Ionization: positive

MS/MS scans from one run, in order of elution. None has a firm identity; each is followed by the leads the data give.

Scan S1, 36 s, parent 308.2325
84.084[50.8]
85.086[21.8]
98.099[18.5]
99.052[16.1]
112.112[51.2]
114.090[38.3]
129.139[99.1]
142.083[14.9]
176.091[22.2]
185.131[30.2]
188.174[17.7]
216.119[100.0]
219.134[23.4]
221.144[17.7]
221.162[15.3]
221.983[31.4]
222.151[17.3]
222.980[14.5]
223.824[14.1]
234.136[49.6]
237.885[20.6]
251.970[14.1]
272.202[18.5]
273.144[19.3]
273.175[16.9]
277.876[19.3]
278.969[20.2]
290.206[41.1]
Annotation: Small ions: 129.139 C7H17N2+, 112.112 C7H14N+.

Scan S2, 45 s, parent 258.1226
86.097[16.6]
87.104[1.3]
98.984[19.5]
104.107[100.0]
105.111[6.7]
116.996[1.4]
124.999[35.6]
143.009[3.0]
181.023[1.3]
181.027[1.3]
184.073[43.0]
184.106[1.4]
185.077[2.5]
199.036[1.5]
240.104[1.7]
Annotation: Small ions: 104.107 C5H14NO+, 86.097 C5H12N+. Possible markers: 104.107 (choline).

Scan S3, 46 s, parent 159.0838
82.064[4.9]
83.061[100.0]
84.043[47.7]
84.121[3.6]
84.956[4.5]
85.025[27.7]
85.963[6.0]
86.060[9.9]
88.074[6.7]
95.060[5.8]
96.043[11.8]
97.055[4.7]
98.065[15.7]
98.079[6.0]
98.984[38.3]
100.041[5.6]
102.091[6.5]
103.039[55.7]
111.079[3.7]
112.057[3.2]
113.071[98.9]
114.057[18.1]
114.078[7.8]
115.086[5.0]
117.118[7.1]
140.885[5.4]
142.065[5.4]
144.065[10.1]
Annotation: Unassigned.

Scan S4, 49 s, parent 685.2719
85.028[15.3] "C4H5O2+"
91.039[1.5]
97.028[4.7] "C5H5O2+"
109.028[1.7]
127.039[11.1] "C6H7O3+"
145.050[32.1] "C6H9O4+"
146.053[2.2]
163.060[33.7] "C6H11O5+"
164.064[2.3]
181.071[1.8]
183.087[3.6]
223.117[1.9]
289.092[5.3] "C12H17O8+"
325.113[100.0] "C12H21O10+"
326.116[15.0]
327.118[2.6]
343.124[9.2] "C12H23O11+"
344.128[1.3]
487.165[2.9]
505.177[1.6]
Annotation: Ion formula probably C32H45O16+.

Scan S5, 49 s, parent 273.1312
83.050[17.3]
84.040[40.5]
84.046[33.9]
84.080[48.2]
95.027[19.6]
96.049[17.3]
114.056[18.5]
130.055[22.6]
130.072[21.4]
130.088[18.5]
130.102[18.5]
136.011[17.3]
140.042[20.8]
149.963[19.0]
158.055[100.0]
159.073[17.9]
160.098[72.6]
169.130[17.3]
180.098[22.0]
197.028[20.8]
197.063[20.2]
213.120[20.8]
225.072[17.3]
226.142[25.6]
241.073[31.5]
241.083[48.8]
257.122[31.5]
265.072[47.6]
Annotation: Small ions: 114.056 C5H8NO2+, 84.080 C5H10N+, 84.046 C4H6NO+. Possible markers: 84.080 (lysine or pipecolate immonium), 84.046 (glutamate or glutamine fragment).

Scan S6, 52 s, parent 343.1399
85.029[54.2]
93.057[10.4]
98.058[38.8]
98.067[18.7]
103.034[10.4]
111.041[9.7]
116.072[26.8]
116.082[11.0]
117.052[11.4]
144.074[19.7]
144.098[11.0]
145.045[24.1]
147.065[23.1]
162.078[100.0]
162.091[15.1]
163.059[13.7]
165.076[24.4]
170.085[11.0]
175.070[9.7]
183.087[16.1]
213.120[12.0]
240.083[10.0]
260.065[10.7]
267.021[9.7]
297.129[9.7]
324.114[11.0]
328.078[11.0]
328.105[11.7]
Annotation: Ion formula probably C14H24NaO8+. The call may need more than this one scan. Much of the strong signal is not assigned to this ion.

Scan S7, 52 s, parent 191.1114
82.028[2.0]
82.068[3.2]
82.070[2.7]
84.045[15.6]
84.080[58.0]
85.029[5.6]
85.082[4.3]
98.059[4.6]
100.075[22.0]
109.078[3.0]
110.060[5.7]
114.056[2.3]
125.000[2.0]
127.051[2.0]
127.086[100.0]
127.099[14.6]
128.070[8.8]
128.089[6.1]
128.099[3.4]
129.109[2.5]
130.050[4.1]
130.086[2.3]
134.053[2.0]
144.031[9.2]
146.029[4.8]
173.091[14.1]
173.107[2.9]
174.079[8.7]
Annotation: No confident match or formula.

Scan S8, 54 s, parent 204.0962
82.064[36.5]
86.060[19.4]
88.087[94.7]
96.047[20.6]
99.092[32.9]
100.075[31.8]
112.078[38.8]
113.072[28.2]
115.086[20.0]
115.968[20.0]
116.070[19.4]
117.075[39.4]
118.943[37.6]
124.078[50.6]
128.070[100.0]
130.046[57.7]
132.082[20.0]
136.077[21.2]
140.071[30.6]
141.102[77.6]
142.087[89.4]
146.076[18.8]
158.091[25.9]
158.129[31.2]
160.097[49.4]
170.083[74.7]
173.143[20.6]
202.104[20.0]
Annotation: Small ions: 116.070 C5H10NO2+, 115.086 C5H11N2O+, 99.092 C5H11N2+, 88.087 C3H10N3+, 86.060 C4H8NO+.

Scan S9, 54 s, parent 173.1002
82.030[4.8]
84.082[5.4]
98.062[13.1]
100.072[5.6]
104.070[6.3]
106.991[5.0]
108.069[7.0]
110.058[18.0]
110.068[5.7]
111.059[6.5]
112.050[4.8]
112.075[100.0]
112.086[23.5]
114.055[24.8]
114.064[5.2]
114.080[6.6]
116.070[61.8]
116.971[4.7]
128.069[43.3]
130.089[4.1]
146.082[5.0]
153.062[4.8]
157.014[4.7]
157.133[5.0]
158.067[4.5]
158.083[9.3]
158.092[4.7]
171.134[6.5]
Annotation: Small ions: 104.070 C4H10NO2+.

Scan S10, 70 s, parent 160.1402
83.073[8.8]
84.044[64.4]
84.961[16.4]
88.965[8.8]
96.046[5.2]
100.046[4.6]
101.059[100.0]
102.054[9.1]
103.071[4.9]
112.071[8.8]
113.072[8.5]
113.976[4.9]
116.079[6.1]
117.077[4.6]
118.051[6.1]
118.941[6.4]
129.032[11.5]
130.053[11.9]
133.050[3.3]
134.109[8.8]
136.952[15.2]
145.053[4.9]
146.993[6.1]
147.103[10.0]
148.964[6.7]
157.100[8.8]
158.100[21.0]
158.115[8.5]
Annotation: Unassigned.

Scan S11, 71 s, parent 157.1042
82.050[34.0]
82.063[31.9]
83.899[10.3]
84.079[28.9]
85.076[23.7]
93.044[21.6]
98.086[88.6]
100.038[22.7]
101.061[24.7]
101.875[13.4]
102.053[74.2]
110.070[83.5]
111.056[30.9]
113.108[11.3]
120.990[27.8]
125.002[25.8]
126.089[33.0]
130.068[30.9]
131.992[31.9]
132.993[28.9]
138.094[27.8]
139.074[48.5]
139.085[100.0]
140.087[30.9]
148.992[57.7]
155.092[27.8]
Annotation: Not annotated.

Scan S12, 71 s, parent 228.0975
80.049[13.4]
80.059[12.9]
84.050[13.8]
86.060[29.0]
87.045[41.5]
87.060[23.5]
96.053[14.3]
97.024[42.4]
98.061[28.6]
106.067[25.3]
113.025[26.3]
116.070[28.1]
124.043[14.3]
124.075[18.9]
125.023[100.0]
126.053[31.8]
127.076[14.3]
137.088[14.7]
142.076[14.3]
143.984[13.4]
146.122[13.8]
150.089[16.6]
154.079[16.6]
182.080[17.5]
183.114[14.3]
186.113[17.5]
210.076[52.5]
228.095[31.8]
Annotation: Precursor loses C5H8O4 to 96.053. Small ions: 116.070 C5H10NO2+, 113.025 C5H5O3+, 87.045 C4H7O2+, 86.060 C4H8NO+.

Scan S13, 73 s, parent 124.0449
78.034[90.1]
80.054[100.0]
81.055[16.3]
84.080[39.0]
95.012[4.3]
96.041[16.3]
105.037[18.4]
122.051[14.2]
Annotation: Precursor loses CO2 to 80.054.

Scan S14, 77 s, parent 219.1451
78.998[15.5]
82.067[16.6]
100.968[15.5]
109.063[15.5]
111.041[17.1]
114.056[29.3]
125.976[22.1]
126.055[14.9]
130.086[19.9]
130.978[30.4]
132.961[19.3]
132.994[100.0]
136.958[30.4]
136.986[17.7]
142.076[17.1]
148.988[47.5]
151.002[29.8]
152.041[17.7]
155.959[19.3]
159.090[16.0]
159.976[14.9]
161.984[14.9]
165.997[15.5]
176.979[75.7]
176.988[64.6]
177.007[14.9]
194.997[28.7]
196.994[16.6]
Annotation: Small ions: 114.056 C5H8NO2+, 82.067 C5H8N+.

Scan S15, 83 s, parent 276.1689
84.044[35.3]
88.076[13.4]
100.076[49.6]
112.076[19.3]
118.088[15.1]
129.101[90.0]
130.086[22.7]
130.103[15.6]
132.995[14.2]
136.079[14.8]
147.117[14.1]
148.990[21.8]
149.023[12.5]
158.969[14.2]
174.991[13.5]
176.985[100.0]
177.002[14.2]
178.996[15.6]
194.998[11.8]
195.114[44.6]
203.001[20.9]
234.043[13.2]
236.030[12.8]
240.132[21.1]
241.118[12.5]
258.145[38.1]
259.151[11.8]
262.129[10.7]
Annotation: Small ions: 118.088 C5H12NO2+, 88.076 C4H10NO+.

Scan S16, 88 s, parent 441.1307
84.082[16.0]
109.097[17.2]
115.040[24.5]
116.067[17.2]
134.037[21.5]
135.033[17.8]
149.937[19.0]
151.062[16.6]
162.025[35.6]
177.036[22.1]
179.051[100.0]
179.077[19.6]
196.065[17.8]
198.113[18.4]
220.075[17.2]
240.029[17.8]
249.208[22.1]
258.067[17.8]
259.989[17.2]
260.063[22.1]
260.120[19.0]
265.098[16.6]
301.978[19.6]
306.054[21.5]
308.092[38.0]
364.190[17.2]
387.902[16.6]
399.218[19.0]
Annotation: Precursor loses C6H8O6 to 265.098. Small ions: 84.082 C5H10N+. Possible markers: 84.082 (lysine or pipecolate immonium).

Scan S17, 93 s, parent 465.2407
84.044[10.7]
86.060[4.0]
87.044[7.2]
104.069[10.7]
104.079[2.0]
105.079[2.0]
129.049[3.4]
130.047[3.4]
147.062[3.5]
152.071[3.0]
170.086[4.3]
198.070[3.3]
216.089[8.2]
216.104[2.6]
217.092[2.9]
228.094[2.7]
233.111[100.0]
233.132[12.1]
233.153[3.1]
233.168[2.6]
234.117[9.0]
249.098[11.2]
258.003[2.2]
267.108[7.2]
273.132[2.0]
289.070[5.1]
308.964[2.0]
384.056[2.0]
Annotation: Small ions: 104.069 C4H10NO2+, 87.044 C4H7O2+.

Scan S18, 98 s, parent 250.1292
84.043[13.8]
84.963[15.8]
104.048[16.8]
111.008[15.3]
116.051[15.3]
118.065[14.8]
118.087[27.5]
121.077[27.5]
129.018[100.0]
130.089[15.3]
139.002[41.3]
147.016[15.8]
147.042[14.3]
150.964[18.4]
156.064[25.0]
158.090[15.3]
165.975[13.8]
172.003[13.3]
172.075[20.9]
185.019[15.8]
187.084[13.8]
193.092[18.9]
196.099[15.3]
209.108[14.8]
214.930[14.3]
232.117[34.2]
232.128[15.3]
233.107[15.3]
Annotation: Precursor loses H2O to 232.117. Small ions: 118.087 C5H12NO2+.

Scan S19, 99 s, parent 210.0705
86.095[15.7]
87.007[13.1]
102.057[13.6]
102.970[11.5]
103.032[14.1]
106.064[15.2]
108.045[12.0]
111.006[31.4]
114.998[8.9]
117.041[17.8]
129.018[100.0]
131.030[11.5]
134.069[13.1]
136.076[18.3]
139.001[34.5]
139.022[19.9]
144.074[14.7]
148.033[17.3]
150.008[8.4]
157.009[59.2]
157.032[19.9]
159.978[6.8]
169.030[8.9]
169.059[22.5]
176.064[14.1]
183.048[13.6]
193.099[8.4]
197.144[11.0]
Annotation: Small ions: 87.007 C3H3O3+, 86.095 C5H12N+. Possible markers: 86.095 (leucine or isoleucine immonium).
